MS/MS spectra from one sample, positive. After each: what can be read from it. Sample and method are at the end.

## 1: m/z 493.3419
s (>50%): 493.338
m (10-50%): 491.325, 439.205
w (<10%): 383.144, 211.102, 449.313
Best ion formula, uncertain: C29H46N2NaO3+. Another ion of the same compound would help confirm this. Eluted at 8.0 min.

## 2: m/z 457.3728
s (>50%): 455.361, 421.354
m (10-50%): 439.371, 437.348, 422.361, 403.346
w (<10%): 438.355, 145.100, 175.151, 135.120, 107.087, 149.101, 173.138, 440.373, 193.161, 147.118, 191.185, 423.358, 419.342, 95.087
Mass differences fit 2 H2O to 421.354. Low-mass fragments fit 107.087 C8H11+. No formula scored well. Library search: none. Eluted at 8.1 min.

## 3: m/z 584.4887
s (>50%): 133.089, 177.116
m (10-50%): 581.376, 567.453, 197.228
Formula candidates: C34H66NO6+ (84% of fragment height). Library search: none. Eluted at 8.1 min.

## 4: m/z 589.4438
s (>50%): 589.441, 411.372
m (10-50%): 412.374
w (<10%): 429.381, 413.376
Formula candidates: C31H61N2O8+ (93% of fragment height). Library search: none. Eluted at 8.1 min.

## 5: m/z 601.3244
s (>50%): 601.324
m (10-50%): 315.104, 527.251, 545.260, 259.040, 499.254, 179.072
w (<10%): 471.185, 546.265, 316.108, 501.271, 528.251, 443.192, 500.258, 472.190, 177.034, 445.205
Mass differences fit C4H8 to 545.260. Formula candidates: C30H49O12+ (98% of fragment height). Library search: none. Eluted at 8.2 min.

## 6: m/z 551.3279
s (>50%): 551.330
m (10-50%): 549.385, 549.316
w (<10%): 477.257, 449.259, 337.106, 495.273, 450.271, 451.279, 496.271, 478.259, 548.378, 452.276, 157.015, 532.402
Likely formula C33H43FN2O4 ([M+H]+, ion C33H44FN2O4+). A better scan would help confirm this. Eluted at 8.4 min.
Assigned peaks: 551.330 C33H44FN2O4+ (precursor); 477.257 C29H34FN2O3+ (loss of C4H10O)
Ranked candidates for C33H43FN2O4 [M+H]+: 0.27 Cc1nc2c(cc(C3CCC(C)(C)CC3)n2C)c(-c2cc(F)c3c(c2C)CCCO3)c1C(OC(C)(C)C)C(=O)O; 0.73 other

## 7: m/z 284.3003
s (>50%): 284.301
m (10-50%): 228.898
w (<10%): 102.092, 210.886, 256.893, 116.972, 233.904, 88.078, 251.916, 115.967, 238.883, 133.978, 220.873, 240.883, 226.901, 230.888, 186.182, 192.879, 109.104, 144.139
Likely inorganic or metal-containing ion. Eluted at 8.5 min.

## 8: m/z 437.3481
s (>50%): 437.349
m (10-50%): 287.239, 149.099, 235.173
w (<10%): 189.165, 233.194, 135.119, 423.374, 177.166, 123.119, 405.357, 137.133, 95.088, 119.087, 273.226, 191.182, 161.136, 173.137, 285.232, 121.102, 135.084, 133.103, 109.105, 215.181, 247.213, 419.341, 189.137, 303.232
Mass differences fit H2O to 419.341. Low-mass fragments fit 135.119 C10H15+, 123.119 C9H15+, 121.102 C9H13+, 95.088 C7H11+. No formula scored well. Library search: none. Eluted at 8.9 min.

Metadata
Organism: Homo sapiens
Acquired on: maXis
Preparation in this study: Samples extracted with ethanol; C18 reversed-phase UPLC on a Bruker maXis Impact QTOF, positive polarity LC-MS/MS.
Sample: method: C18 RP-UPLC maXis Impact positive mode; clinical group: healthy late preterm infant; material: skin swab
